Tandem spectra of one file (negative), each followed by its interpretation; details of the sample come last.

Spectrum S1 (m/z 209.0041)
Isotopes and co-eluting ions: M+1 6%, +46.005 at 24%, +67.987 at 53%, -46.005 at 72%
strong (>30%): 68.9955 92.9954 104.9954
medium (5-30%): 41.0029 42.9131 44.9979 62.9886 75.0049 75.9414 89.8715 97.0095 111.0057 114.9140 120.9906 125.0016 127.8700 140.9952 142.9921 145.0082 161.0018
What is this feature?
Main product ions: 142.9921 C4F5-, 125.0016 C4HF4-, 111.0057 C3H2F3O-, 104.9954 C4F3-, 92.9954 C3F3-, 68.9955 CF3-. Ion formula probably C5H3F6O2-. Elutes at 11.5 min. CE 35.

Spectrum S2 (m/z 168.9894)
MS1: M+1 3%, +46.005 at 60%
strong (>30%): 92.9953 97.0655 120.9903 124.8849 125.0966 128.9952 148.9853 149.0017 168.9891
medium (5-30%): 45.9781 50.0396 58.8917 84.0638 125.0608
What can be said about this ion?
No annotation. Elutes at 11.6 min. CE 20.

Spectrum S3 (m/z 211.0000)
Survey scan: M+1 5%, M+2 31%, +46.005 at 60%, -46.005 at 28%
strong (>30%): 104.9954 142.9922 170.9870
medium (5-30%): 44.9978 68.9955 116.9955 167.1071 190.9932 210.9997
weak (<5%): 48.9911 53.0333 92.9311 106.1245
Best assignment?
Precursor loses HF to 190.9932. Ion formula probably C5H2F7O-. This scan alone may not settle the call. Elutes at 11.5 min. CE 20.

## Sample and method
Organism or sample type: Homo sapiens
MS platform: Thermo Orbitrap Fusion Lumos Tribrid
Preparation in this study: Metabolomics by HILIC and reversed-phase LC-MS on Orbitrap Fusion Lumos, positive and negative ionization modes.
Material: CAR-T cells
Treatment: untreated control
Method: reversed-phase negative mode
Health: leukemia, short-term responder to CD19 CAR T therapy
Sample metadata: outcome: Short term responders
Data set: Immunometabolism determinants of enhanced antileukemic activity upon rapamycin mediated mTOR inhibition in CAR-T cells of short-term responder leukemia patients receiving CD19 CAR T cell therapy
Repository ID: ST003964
